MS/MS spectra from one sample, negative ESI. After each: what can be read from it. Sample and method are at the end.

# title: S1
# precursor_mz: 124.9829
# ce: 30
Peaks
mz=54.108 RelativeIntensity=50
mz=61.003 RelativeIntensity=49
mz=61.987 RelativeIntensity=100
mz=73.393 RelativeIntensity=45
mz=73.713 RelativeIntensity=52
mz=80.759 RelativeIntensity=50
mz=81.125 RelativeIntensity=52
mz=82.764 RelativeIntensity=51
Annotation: Reads as inorganic or metal-containing ion. This scan alone may not settle the call. It comes off at 169 s.

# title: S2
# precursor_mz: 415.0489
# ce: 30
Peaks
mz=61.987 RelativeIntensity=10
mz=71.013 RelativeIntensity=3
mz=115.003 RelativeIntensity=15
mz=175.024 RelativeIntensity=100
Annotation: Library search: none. Tentative formulas, best first: C11H15N2O15- 0.09. Fragments with one fitting formula: 115.003 C4H3O4-. It comes off at 170 s.

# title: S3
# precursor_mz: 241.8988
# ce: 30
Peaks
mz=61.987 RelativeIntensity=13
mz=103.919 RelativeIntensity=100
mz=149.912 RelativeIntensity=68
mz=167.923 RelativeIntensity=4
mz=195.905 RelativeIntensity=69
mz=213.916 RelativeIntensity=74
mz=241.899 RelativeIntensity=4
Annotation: Reads as inorganic or metal-containing ion. It comes off at 171 s.

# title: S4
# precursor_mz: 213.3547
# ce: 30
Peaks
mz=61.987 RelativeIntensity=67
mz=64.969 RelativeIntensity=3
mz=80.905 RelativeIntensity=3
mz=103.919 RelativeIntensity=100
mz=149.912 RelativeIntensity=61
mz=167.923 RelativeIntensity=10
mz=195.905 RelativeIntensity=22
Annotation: Reads as inorganic or metal-containing ion. The spectrum may be mixed. It comes off at 172 s.

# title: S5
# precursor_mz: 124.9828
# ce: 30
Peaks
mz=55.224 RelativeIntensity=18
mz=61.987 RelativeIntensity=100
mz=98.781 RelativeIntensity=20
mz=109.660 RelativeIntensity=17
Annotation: Reads as inorganic or metal-containing ion. This scan alone may not settle the call. It comes off at 173 s.

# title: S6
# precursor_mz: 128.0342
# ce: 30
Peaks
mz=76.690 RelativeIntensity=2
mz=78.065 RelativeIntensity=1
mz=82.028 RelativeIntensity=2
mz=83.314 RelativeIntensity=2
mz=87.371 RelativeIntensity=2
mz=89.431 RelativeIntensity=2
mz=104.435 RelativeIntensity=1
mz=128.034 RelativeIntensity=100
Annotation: Ion formula probably C5H6NO3-. This scan alone may not settle the call. It comes off at 173 s.

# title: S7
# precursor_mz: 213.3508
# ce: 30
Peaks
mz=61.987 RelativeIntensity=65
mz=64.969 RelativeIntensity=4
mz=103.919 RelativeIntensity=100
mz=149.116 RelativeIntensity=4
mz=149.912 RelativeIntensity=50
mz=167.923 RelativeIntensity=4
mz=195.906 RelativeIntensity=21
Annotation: Reads as inorganic or metal-containing ion. It comes off at 175 s.

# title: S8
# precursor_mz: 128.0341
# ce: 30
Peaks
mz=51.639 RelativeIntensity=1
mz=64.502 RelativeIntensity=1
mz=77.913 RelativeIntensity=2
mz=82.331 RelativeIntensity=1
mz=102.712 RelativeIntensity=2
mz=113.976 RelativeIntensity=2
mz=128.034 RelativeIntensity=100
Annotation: Ion formula probably C5H6NO3-. This scan alone may not settle the call. It comes off at 176 s.

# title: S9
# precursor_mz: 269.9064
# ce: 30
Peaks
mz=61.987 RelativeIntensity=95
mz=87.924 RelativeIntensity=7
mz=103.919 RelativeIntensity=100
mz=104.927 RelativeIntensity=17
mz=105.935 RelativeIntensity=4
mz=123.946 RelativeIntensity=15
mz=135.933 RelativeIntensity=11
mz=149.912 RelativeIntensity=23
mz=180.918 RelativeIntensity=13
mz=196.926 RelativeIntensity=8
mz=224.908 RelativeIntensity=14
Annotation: Reads as inorganic or metal-containing ion. It comes off at 177 s.

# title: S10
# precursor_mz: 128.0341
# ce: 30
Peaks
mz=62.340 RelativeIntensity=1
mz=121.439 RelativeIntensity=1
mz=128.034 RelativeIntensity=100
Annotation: Ion formula probably C5H6NO3-. This scan alone may not settle the call. It comes off at 180 s.

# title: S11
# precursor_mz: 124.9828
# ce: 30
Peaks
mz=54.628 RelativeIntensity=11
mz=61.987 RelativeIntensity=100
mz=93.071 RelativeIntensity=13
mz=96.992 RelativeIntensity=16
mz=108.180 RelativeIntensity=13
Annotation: Reads as inorganic or metal-containing ion. This scan alone may not settle the call. It comes off at 180 s.

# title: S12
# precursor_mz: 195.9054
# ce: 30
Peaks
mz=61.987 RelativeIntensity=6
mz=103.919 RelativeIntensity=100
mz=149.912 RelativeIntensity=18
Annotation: Reads as inorganic or metal-containing ion. It comes off at 182 s.

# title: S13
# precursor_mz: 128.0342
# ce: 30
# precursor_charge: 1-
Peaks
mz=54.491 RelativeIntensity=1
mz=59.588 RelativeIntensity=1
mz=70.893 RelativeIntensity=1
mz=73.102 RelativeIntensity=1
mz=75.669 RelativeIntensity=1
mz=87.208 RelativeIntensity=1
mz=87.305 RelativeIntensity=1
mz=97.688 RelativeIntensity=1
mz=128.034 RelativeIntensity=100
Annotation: Composition C5H6NO3-; not identified further. This scan alone may not settle the call. It comes off at 183 s.

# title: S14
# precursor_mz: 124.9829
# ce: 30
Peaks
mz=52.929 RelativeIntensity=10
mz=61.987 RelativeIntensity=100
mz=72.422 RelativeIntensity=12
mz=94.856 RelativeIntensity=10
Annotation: Reads as inorganic or metal-containing ion. This scan alone may not settle the call. It comes off at 184 s.

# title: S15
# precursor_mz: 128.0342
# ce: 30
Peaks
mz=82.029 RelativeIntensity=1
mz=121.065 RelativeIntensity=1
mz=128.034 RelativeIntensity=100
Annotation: Composition C5H6NO3-; not identified further. Class: Carboxylic acids and derivatives. This scan alone may not settle the call. It comes off at 186 s.
Fragment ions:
m/z 128.034 C5H6NO3- precursor
m/z 82.029 C4H4NO- loss of CH2O2

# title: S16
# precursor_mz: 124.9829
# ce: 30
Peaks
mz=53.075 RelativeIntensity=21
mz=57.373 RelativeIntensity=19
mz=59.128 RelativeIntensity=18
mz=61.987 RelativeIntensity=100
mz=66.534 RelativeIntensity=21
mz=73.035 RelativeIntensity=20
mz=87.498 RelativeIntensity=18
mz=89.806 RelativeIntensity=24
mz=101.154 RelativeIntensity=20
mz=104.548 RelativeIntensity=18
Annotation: Reads as inorganic or metal-containing ion. This scan alone may not settle the call. It comes off at 187 s.

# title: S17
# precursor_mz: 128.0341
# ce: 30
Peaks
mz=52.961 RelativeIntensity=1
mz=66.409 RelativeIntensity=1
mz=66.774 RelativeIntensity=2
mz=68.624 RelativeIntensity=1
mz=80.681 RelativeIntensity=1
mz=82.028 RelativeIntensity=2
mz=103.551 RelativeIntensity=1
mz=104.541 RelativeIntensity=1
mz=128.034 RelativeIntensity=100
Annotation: Composition C5H6NO3-; not identified further. This scan alone may not settle the call. It comes off at 190 s.

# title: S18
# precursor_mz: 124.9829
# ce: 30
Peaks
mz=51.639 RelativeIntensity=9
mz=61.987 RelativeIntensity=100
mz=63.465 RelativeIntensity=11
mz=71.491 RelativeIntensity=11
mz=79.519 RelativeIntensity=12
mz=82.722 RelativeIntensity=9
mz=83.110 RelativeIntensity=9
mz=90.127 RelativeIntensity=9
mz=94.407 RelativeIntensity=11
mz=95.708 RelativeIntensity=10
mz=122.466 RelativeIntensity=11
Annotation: Reads as inorganic or metal-containing ion. This scan alone may not settle the call. It comes off at 190 s.

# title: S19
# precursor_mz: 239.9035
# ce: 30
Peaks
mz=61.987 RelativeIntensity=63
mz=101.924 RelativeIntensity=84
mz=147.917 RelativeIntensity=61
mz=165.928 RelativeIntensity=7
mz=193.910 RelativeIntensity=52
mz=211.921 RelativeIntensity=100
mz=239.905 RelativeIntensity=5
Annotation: Reads as inorganic or metal-containing ion. It comes off at 192 s.

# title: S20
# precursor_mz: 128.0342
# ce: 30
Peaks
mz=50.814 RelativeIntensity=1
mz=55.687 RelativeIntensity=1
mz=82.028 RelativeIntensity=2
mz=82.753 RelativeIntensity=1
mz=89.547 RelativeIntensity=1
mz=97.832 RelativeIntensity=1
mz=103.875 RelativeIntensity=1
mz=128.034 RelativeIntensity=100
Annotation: Composition C5H6NO3-; not identified further. This scan alone may not settle the call. It comes off at 193 s.

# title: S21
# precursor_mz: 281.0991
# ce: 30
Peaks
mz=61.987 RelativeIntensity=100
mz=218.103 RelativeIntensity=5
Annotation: Composition C9H17N2O8-; not identified further. It comes off at 196 s.

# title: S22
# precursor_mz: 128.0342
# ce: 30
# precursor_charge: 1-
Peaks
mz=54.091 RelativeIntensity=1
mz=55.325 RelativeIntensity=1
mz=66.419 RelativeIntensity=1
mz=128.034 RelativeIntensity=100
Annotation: Composition C5H6NO3-; not identified further. This scan alone may not settle the call. It comes off at 197 s.

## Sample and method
Source: Arabidopsis thaliana
Acquired on: Thermo Q Exactive HF hybrid Orbitrap
Preparation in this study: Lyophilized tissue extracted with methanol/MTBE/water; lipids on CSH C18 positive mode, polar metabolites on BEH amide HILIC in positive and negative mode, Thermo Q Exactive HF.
Material: plant tissue
Method: HILIC amide, negative mode
Dataset: Arabidopsis Nit1 knockout metabolomics
